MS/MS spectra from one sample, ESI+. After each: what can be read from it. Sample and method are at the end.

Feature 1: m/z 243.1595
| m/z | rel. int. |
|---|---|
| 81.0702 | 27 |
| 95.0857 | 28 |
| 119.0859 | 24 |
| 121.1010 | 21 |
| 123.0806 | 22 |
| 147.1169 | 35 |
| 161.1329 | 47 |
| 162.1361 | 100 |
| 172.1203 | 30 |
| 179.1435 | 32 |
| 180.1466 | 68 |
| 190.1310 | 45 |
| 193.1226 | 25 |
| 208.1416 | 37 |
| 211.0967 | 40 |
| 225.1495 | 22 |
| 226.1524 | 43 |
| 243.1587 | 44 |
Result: Composition C13H23O4+; not identified further. RT 6.3 min.

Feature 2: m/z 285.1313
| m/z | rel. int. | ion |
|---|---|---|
| 80.9482 | 10 |  |
| 95.0857 | 6 | C7H11+ loss of C5H11NaO6 |
| 97.0648 | 8 | C6H9O+ loss of C6H13NaO5 |
| 113.0600 | 11 | C6H9O2+ loss of C6H13NaO4 |
| 121.1010 | 6 | C9H13+ loss of C3H9NaO6 |
| 123.0420 | 10 | C5H8NaO2+ loss of C7H14O4 |
| 123.0807 | 25 | C8H11O+ loss of C4H11NaO5 |
| 135.0808 | 8 | C9H11O+ loss of C3H11NaO5 |
| 137.0959 | 9 | C9H13O+ loss of C3H9NaO5 |
| 163.1121 | 12 | C11H15O+ loss of CH7NaO5 |
| 193.1220 | 12 | C12H17O2+ loss of H5NaO4 |
| 197.0792 | 9 | C8H14NaO4+ loss of C4H8O2 |
| 209.1176 | 100 | C12H17O3+ loss of H5NaO3 |
| 231.1382 | 8 |  |
| 242.0518 | 9 |  |
| 243.0588 | 24 |  |
| 267.1593 | 14 |  |
| 285.1324 | 11 | precursor |
Result: Best ion formula, uncertain: C12H22NaO6+. RT 6.0 min.

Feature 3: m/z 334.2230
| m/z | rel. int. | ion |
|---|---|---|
| 83.0857 | 6 | C6H11+ |
| 93.0700 | 22 | C7H9+ |
| 95.0492 | 5 | C6H7O+ |
| 95.0857 | 5 | C7H11+ |
| 97.0648 | 14 | C6H9O+ |
| 99.0441 | 9 | C5H7O2+ |
| 99.0806 | 4 | C6H11O+ |
| 101.0601 | 9 | C5H9O2+ |
| 109.0650 | 5 | C7H9O+ |
| 111.0443 | 4 | C6H7O2+ |
| 111.0806 | 100 | C7H11O+ |
| 113.0598 | 18 | C6H9O2+ |
| 115.0754 | 4 | C6H11O2+ |
| 123.0803 | 10 | C8H11O+ |
| 139.0754 | 5 | C8H11O2+ loss of C8H21NO4 |
| 153.0914 | 8 | C9H13O2+ loss of C7H19NO4 |
| 171.1019 | 26 | C9H15O3+ loss of C7H17NO3 |
| 334.2230 | 4 | precursor |
Result: Best ion formula, uncertain: C16H32NO6+. This ion alone may not settle the call. RT 6.1 min.

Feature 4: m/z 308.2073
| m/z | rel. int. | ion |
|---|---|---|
| 83.0493 | 4 |  |
| 85.0649 | 9 | C5H9O+ |
| 89.0598 | 6 | C4H9O2+ |
| 93.0697 | 7 | C7H9+ |
| 95.0855 | 5 | C7H11+ |
| 97.0649 | 17 | C6H9O+ |
| 99.0442 | 27 | C5H7O2+ |
| 101.0598 | 68 | C5H9O2+ |
| 111.0802 | 5 | C7H11O+ loss of C7H19NO5 |
| 113.0597 | 6 | C6H9O2+ loss of C8H21NO4 |
| 121.1013 | 43 | C9H13+ loss of C5H17NO6 |
| 123.0805 | 100 | C8H11O+ loss of C6H19NO5 |
| 131.0700 | 4 | C6H11O3+ loss of C8H19NO3 |
| 141.0914 | 6 | C8H13O2+ loss of C6H17NO4 |
| 181.1221 | 12 | C11H17O2+ loss of C3H13NO4 |
| 231.1238 | 4 | C11H19O5+ loss of C3H11NO |
| 272.1000 | 11 |  |
| 290.1113 | 11 |  |
Result: Ion C14H30NO6+, likely [M+NH4]+ of C14H26O6; structure open. RT 6.1 min.

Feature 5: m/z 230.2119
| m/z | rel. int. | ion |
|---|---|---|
| 89.0596 | 1 |  |
| 100.0760 | 2 |  |
| 111.0439 | 1 |  |
| 111.0803 | 3 | C7H11O+ loss of C6H17NO |
| 118.0864 | 10 | C5H12NO2+ loss of C8H16 |
| 139.0759 | 4 |  |
| 142.1592 | 63 | C9H20N+ loss of C4H8O2 |
| 153.0912 | 2 |  |
| 155.0701 | 2 |  |
| 184.1697 | 3 | C11H22NO+ loss of C2H6O |
| 195.1025 | 2 |  |
| 195.1382 | 2 |  |
| 202.1792 | 2 |  |
| 212.1646 | 20 |  |
| 213.1117 | 2 |  |
| 230.2117 | 100 | precursor |
Result: Ion C13H28NO2+, likely [M+H]+ of C13H27NO2; structure open. RT 6.0 min.

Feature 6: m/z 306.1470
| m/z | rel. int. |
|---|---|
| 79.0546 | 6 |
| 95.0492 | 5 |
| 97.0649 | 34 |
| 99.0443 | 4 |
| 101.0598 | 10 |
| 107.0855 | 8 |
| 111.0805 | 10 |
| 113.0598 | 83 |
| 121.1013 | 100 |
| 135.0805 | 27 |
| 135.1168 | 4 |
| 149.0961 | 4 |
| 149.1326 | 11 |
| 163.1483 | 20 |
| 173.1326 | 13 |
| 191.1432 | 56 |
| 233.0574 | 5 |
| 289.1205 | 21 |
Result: Precursor loses NH3 to 289.1205. Formula candidates: C13H25NO5P+ (100% of fragment height). Under C13H25NO5P+: main product ions: 289.1205 C13H22O5P+, 233.0574 C9H14O5P+, 163.1483 C12H19+, 149.1326 C11H17+, 149.0961 C10H13O+, 135.0805 C9H11O+, 121.1013 C9H13+, 113.0598 C6H9O2+, 111.0805 C7H11O+, 107.0855 C8H11+, 101.0598 C5H9O2+, 99.0443 C5H7O2+, 97.0649 C6H9O+, 95.0492 C6H7O+, 79.0546 C6H7+. RT 6.4 min.

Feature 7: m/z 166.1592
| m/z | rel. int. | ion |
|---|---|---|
| 80.9481 | 4 |  |
| 81.0702 | 8 | C6H9+ loss of C5H11N |
| 83.0856 | 3 | C6H11+ loss of C5H9N |
| 84.0808 | 3 | C5H10N+ loss of C6H10 |
| 93.0702 | 10 | C7H9+ loss of C4H11N |
| 95.0857 | 3 | C7H11+ loss of C4H9N |
| 96.0808 | 7 | C6H10N+ loss of C5H10 |
| 107.0856 | 6 | C8H11+ loss of C3H9N |
| 109.1009 | 2 | C8H13+ loss of C3H7N |
| 110.0966 | 4 | C7H12N+ loss of C4H8 |
| 120.0810 | 2 |  |
| 121.1013 | 6 | C9H13+ loss of C2H7N |
| 123.1168 | 3 | C9H15+ loss of C2H5N |
| 124.0869 | 17 |  |
| 124.1122 | 2 | C8H14N+ loss of C3H6 |
| 142.9679 | 3 |  |
| 149.1331 | 6 | C11H17+ loss of NH3 |
| 166.1592 | 100 | precursor |
Result: Composition C11H20N+; not identified further. RT 6.5 min.

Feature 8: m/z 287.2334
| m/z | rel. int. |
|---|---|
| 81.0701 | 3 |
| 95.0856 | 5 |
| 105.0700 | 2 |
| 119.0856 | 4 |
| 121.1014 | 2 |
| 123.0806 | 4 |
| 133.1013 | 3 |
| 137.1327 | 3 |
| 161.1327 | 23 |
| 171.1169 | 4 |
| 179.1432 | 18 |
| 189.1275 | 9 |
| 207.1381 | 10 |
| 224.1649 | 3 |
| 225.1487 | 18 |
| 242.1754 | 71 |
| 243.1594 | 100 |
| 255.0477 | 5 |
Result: Best ion formula, uncertain: C15H31N2O3+. The call may need more than this one scan. Some main peaks are unassigned, so the spectrum may be mixed. RT 6.3 min.

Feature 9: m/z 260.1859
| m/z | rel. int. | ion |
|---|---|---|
| 81.0701 | 27 | C6H9+ loss of C7H17NO4 |
| 85.0650 | 13 | C5H9O+ loss of C8H17NO3 |
| 95.0856 | 49 | C7H11+ loss of C6H15NO4 |
| 97.0648 | 18 | C6H9O+ loss of C7H17NO3 |
| 109.1013 | 14 | C8H13+ loss of C5H13NO4 |
| 113.0598 | 11 | C6H9O2+ loss of C7H17NO2 |
| 119.0858 | 13 | C9H11+ loss of C4H15NO4 |
| 123.0804 | 11 | C8H11O+ loss of C5H15NO3 |
| 133.1014 | 22 | C10H13+ loss of C3H13NO4 |
| 151.1122 | 11 | C10H15O+ loss of C3H11NO3 |
| 161.1327 | 51 | C12H17+ loss of CH9NO4 |
| 165.0912 | 18 | C10H13O2+ loss of C3H13NO2 |
| 179.1434 | 47 | C12H19O+ loss of CH7NO3 |
| 197.1539 | 36 | C12H21O2+ loss of CH5NO2 |
| 214.1803 | 42 | C12H24NO2+ loss of CH2O2 |
| 215.1644 | 40 | C12H23O3+ loss of CH3NO |
| 225.1490 | 18 | C13H21O3+ loss of H2O + NH3 |
| 242.2482 | 100 |  |
Result: Composition C13H26NO4+; not identified further. RT 5.8 min.

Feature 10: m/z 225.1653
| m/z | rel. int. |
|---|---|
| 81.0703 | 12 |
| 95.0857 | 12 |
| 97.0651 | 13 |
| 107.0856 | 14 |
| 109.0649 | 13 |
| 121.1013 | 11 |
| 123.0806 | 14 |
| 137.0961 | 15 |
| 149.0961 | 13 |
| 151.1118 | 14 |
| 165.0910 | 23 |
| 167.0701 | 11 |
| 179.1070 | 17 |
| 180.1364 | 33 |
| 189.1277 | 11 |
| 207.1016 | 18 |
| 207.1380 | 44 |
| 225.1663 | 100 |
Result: Small ions: 121.1013 C9H13+, 107.0856 C8H11+, 95.0857 C7H11+, 81.0703 C6H9+. RT 5.8 min.

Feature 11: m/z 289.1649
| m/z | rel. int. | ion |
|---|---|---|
| 81.0699 | 16 | C6H9+ |
| 85.0650 | 16 | C5H9O+ |
| 90.9767 | 100 |  |
| 93.0699 | 15 | C7H9+ loss of C7H16O6 |
| 95.0490 | 14 | C6H7O+ loss of C8H18O5 |
| 95.0857 | 59 | C7H11+ loss of C7H14O6 |
| 97.0649 | 78 | C6H9O+ loss of C8H16O5 |
| 99.0441 | 24 | C5H7O2+ loss of C9H18O4 |
| 101.0598 | 36 | C5H9O2+ loss of C9H16O4 |
| 107.0854 | 11 | C8H11+ loss of C6H14O6 |
| 111.0806 | 29 | C7H11O+ loss of C7H14O5 |
| 113.0598 | 50 | C6H9O2+ loss of C8H16O4 |
| 121.1013 | 37 | C9H13+ loss of C5H12O6 |
| 123.0806 | 37 | C8H11O+ loss of C6H14O5 |
| 131.0706 | 31 | C6H11O3+ loss of C8H14O3 |
| 137.0960 | 15 | C9H13O+ loss of C5H12O5 |
| 220.9350 | 35 |  |
| 231.0598 | 44 |  |
Result: Best ion formula, uncertain: C14H25O6+. RT 6.4 min.

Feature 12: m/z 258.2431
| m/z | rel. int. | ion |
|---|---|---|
| 81.0701 | 2 |  |
| 85.0650 | 3 |  |
| 93.0698 | 2 |  |
| 95.0855 | 3 |  |
| 109.1014 | 3 |  |
| 111.0806 | 57 | C7H11O+ loss of C8H21NO |
| 113.0598 | 100 | C6H9O2+ loss of C9H23N |
| 121.1012 | 5 | C9H13+ loss of C6H19NO2 |
| 159.1169 | 2 |  |
| 177.1277 | 11 |  |
| 195.1382 | 11 |  |
| 205.1224 | 10 |  |
| 223.1331 | 45 |  |
| 240.2327 | 4 |  |
| 241.1437 | 42 |  |
| 258.2431 | 38 | precursor |
Result: Best ion formula, uncertain: C15H32NO2+. RT 6.4 min.

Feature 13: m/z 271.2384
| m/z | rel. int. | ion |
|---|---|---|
| 82.0654 | 3 | C5H8N+ loss of C10H23NO2 |
| 95.0857 | 2 |  |
| 97.0649 | 2 |  |
| 99.0439 | 3 |  |
| 100.0758 | 66 | C5H10NO+ loss of C10H21NO |
| 101.0598 | 2 |  |
| 111.0805 | 3 |  |
| 113.0597 | 3 |  |
| 123.0806 | 3 |  |
| 130.1592 | 12 | C8H20N+ loss of C7H11NO2 |
| 139.0755 | 2 |  |
| 153.0908 | 2 |  |
| 172.1698 | 75 | C10H22NO+ loss of C5H9NO |
| 184.1698 | 8 | C11H22NO+ loss of C4H9NO |
| 201.1963 | 2 |  |
| 271.2384 | 100 | precursor |
Result: Ion C15H31N2O2+, likely [M+H]+ of C15H30N2O2; structure open. RT 6.3 min.

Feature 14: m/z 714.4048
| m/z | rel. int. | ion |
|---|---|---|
| 87.0443 | 19 | C4H7O2+ |
| 89.0599 | 100 | C4H9O2+ |
| 107.0260 | 78 | C4H8ClO+ |
| 117.0913 | 4 |  |
| 131.0700 | 3 |  |
| 133.0860 | 61 | C6H13O3+ |
| 151.0523 | 51 | C6H12ClO2+ |
| 175.0968 | 3 |  |
| 177.1123 | 14 | C8H17O4+ |
| 195.0787 | 20 | C8H16ClO3+ |
| 260.0310 | 2 |  |
| 541.1955 | 2 |  |
| 684.0297 | 2 |  |
| 714.3983 | 3 | precursor |
Result: [M+NH4]+ of C30H61ClO15, probably OCCOCCOCCOCCOCCOCCOCCOCCOCCOCCOCCOCCOCCOCCOCCCl. Likely class: Organooxygen compounds. RT 5.9 min.
Candidates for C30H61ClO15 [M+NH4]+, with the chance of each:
OCCOCCOCCOCCOCCOCCOCCOCCOCCOCCOCCOCCOCCOCCOCCCl 0.72
not listed 0.28

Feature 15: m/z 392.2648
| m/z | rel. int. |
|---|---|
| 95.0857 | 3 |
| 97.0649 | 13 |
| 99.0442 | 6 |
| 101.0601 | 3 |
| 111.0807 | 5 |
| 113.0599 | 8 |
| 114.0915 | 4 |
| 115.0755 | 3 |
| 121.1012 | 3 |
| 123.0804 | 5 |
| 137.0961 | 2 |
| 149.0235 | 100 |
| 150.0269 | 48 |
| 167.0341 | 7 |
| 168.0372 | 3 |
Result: Small ions: 123.0804 C8H11O+, 113.0599 C6H9O2+, 99.0442 C5H7O2+, 97.0649 C6H9O+. RT 6.2 min.

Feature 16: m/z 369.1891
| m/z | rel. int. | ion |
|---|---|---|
| 91.8927 | 6 |  |
| 123.0417 | 33 | C5H8NaO2+ |
| 123.0805 | 9 | C8H11O+ |
| 125.0210 | 9 | C4H6NaO3+ |
| 135.0789 | 6 | C7H12NaO+ |
| 137.0577 | 20 | C6H10NaO2+ |
| 163.0730 | 9 | C8H12NaO2+ |
| 177.0883 | 10 | C9H14NaO2+ loss of C8H16O5 |
| 179.1045 | 100 | C9H16NaO2+ loss of C8H14O5 |
| 181.0838 | 11 | C8H14NaO3+ loss of C9H16O4 |
| 195.0999 | 6 | C9H16NaO3+ loss of C8H14O4 |
| 197.0786 | 68 | C8H14NaO4+ loss of C9H16O3 |
| 221.1154 | 6 | C11H18NaO3+ loss of C6H12O4 |
| 223.0945 | 39 | C10H16NaO4+ loss of C7H14O3 |
| 235.1316 | 12 | C12H20NaO3+ loss of C5H10O4 |
| 237.1100 | 9 | C11H18NaO4+ loss of C6H12O3 |
| 295.1518 | 22 | C14H24NaO5+ loss of C3H6O2 |
| 369.1881 | 78 | precursor |
Result: Ion C17H30NaO7+, likely [M+Na]+ of C17H30O7; structure open. RT 6.1 min.

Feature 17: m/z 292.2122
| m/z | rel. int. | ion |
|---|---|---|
| 79.0545 | 6 | C6H7+ |
| 85.0650 | 4 | C5H9O+ |
| 95.0854 | 4 | C7H11+ loss of C7H19NO5 |
| 97.0649 | 68 | C6H9O+ loss of C8H21NO4 |
| 99.0439 | 3 |  |
| 99.0806 | 38 | C6H11O+ loss of C8H19NO4 |
| 101.0598 | 12 | C5H9O2+ loss of C9H21NO3 |
| 109.0650 | 6 | C7H9O+ loss of C7H21NO4 |
| 113.0599 | 26 | C6H9O2+ loss of C8H21NO3 |
| 115.0755 | 100 | C6H11O2+ loss of C8H19NO3 |
| 123.0809 | 11 | C8H11O+ loss of C6H19NO4 |
| 125.0600 | 17 | C7H9O2+ loss of C7H21NO3 |
| 125.0963 | 6 | C8H13O+ loss of C6H17NO4 |
| 143.0707 | 6 | C7H11O3+ loss of C7H19NO2 |
| 169.0857 | 10 |  |
| 181.1220 | 3 |  |
| 215.1288 | 4 | C11H19O4+ loss of C3H11NO |
| 274.1441 | 4 |  |
Result: Best ion formula, uncertain: C14H30NO5+. RT 6.0 min.

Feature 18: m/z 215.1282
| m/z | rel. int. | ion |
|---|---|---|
| 81.0702 | 11 | C6H9+ loss of C5H10O4 |
| 91.0544 | 17 | C7H7+ loss of C4H12O4 |
| 95.0857 | 7 | C7H11+ loss of C4H8O4 |
| 97.0649 | 16 | C6H9O+ loss of C5H10O3 |
| 99.0441 | 7 | C5H7O2+ loss of C6H12O2 |
| 105.0699 | 12 | C8H9+ loss of C3H10O4 |
| 107.0856 | 13 | C8H11+ loss of C3H8O4 |
| 109.1012 | 25 | C8H13+ loss of C3H6O4 |
| 123.0804 | 14 | C8H11O+ loss of C3H8O3 |
| 133.1013 | 91 | C10H13+ loss of CH6O4 |
| 137.0965 | 6 | C9H13O+ loss of C2H6O3 |
| 143.0854 | 6 | C11H11+ loss of H8O4 |
| 151.1120 | 52 | C10H15O+ loss of CH2O2 + H2O |
| 161.0962 | 18 | C11H13O+ loss of 3 H2O |
| 169.1227 | 6 | C10H17O2+ loss of CH2O2 |
| 179.1067 | 11 | C11H15O2+ loss of 2 H2O |
| 197.1174 | 11 | C11H17O3+ loss of H2O |
| 215.1281 | 100 | precursor |
Result: A weak lead: FA 11:2;O2, C11H18O4, [M+H]+. RT 5.9 min.

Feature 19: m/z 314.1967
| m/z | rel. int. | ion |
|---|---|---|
| 97.0650 | 5 | C6H9O+ |
| 109.0647 | 7 | C7H9O+ |
| 113.0597 | 6 | C6H9O2+ |
| 123.0806 | 9 | C8H11O+ loss of C8H17NO4 |
| 167.0705 | 14 | C9H11O3+ loss of C7H17NO2 |
| 205.1228 | 5 | C13H17O2+ loss of C3H11NO3 |
| 219.1024 | 4 | C13H15O3+ loss of C3H13NO2 |
| 223.1325 | 13 | C13H19O3+ loss of C3H9NO2 |
| 233.1169 | 5 | C14H17O3+ loss of C2H11NO2 |
| 237.1131 | 9 | C13H17O4+ loss of C3H11NO |
| 251.1280 | 35 | C14H19O4+ loss of C2H9NO |
| 261.1493 | 4 | C16H21O3+ loss of 2 H2O + NH3 |
| 269.1386 | 100 | C14H21O5+ loss of C2H7N |
| 279.1231 | 8 |  |
| 279.1594 | 7 | C16H23O4+ loss of H2O + NH3 |
| 296.2229 | 10 |  |
| 297.1339 | 8 |  |
| 297.1690 | 5 | C16H25O5+ loss of NH3 |
Result: Ion C16H28NO5+, likely [M+NH4]+ of C16H24O5; structure open. RT 6.1 min.

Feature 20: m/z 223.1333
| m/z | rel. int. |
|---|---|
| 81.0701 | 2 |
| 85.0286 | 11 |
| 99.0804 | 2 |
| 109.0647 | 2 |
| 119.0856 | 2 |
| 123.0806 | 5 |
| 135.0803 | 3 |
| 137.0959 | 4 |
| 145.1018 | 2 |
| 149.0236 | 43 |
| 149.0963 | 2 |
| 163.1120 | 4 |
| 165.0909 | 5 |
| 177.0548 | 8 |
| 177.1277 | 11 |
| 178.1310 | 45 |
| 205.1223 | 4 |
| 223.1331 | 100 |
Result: Composition C13H19O3+; not identified further. RT 5.9 min.

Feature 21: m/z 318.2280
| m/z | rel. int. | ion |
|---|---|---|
| 81.0701 | 18 | C6H9+ |
| 95.0856 | 54 | C7H11+ |
| 97.0650 | 100 | C6H9O+ |
| 99.0442 | 70 | C5H7O2+ |
| 101.0598 | 49 | C5H9O2+ |
| 109.0650 | 35 | C7H9O+ |
| 109.1013 | 28 | C8H13+ |
| 111.0806 | 16 | C7H11O+ |
| 113.0599 | 53 | C6H9O2+ |
| 115.0755 | 57 | C6H11O2+ |
| 121.1015 | 18 | C9H13+ loss of C7H19NO5 |
| 123.0806 | 69 | C8H11O+ loss of C8H21NO4 |
| 127.0757 | 16 | C7H11O2+ loss of C9H21NO3 |
| 137.0962 | 45 | C9H13O+ loss of C7H19NO4 |
| 157.0867 | 21 | C8H13O3+ loss of C8H19NO2 |
| 161.1325 | 25 | C12H17+ loss of C4H15NO5 |
| 169.0862 | 36 | C9H13O3+ loss of C7H19NO2 |
| 214.1803 | 56 | C12H24NO2+ loss of C4H8O3 |
Result: Best ion formula, uncertain: C16H32NO5+. RT 6.3 min.

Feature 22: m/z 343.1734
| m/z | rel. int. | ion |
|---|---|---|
| 80.0234 | 11 |  |
| 80.9481 | 13 |  |
| 97.0650 | 10 | C6H9O+ |
| 123.0417 | 74 | C5H8NaO2+ |
| 123.0806 | 12 | C8H11O+ |
| 137.0574 | 58 | C6H10NaO2+ |
| 138.0653 | 14 |  |
| 139.0366 | 12 | C5H8NaO3+ |
| 142.1229 | 10 |  |
| 142.1591 | 23 |  |
| 179.1049 | 16 | C9H16NaO2+ loss of C6H12O5 |
| 181.0836 | 36 | C8H14NaO3+ loss of C7H14O4 |
| 183.0627 | 46 | C7H12NaO4+ loss of C8H16O3 |
| 211.1811 | 12 |  |
| 239.0892 | 10 | C10H16NaO5+ loss of C5H12O2 |
| 240.0926 | 16 |  |
| 255.1204 | 100 | C11H20NaO5+ loss of C4H8O2 |
| 343.1740 | 47 | precursor |
Result: Best ion formula, uncertain: C15H28NaO7+. RT 6.4 min.

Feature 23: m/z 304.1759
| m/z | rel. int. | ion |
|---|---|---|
| 81.0702 | 14 | C6H9+ |
| 83.0857 | 9 | C6H11+ |
| 88.0757 | 16 | C4H10NO+ |
| 95.0856 | 12 | C7H11+ |
| 97.0649 | 11 | C6H9O+ |
| 99.0443 | 20 | C5H7O2+ |
| 106.0864 | 20 | C4H12NO2+ loss of C10H14O4 |
| 107.0860 | 8 | C8H11+ loss of C6H15NO6 |
| 109.0651 | 9 | C7H9O+ loss of C7H17NO5 |
| 111.0807 | 10 | C7H11O+ loss of C7H15NO5 |
| 111.1168 | 16 | C8H15+ loss of C6H11NO6 |
| 113.0598 | 12 | C6H9O2+ loss of C8H17NO4 |
| 118.0863 | 19 | C5H12NO2+ loss of C9H14O4 |
| 123.0804 | 19 | C8H11O+ loss of C6H15NO5 |
| 127.0754 | 38 | C7H11O2+ loss of C7H15NO4 |
| 251.1637 | 10 |  |
| 268.2629 | 10 |  |
| 286.2743 | 100 |  |
Result: Best ion formula, uncertain: C14H26NO6+. RT 6.3 min.
Candidates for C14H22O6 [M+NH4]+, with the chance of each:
C=CCOC1OC(C)C2OC(C)(C)OC2C1OC(C)=O 0.15
C=CCOC1OC(C)C(OC(C)=O)C2OC(C)(C)OC12 0.07
not listed 0.78

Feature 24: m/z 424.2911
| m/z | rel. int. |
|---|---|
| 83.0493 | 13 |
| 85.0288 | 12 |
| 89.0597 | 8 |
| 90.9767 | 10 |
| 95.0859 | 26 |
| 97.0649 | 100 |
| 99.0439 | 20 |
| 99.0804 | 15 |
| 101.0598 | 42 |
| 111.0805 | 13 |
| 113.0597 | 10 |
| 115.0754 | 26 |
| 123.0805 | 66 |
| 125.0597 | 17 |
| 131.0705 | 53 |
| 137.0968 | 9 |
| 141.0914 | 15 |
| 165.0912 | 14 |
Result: Formula candidates: C20H42NO8+ (93% of fragment height). The first would be C20H38O8 as [M+NH4]+. Under C20H42NO8+: fragments: 165.0912 C10H13O2+, 141.0914 C8H13O2+, 137.0968 C9H13O+, 131.0705 C6H11O3+, 125.0597 C7H9O2+, 123.0805 C8H11O+, 115.0754 C6H11O2+, 113.0597 C6H9O2+, 111.0805 C7H11O+, 101.0598 C5H9O2+, 99.0804 C6H11O+, 99.0439 C5H7O2+, 97.0649 C6H9O+, 95.0859 C7H11+, 89.0597 C4H9O2+, 85.0288 C4H5O2+, 83.0493 C5H7O+. RT 6.0 min.

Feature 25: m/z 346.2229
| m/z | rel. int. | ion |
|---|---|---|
| 93.0700 | 34 | C7H9+ |
| 95.0855 | 22 | C7H11+ |
| 97.0650 | 33 | C6H9O+ |
| 99.0442 | 45 | C5H7O2+ |
| 107.0853 | 23 | C8H11+ |
| 111.0806 | 50 | C7H11O+ |
| 113.0597 | 37 | C6H9O2+ |
| 123.0806 | 57 | C8H11O+ |
| 125.0962 | 64 | C8H13O+ |
| 133.1011 | 19 | C10H13+ |
| 141.0912 | 17 | C8H13O2+ |
| 153.0912 | 28 | C9H13O2+ loss of C8H19NO4 |
| 169.1225 | 25 | C10H17O2+ loss of C7H15NO4 |
| 175.1123 | 18 | C12H15O+ loss of C5H17NO5 |
| 193.1220 | 23 |  |
| 233.1532 | 25 | C15H21O2+ loss of C2H11NO4 |
| 251.1278 | 16 | C14H19O4+ loss of C3H13NO2 |
| 251.1645 | 100 | C15H23O3+ loss of C2H9NO3 |
Result: Best ion formula, uncertain: C17H32NO6+. RT 6.5 min.

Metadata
Source given for the study: Ocean Environmental Samples
Instrument: Q Exactive
This injection: method: Q Exactive LC-MS
Project: 220420 PlumesBlooms EnvMetabOrbi
Tags: Ocean
Accession: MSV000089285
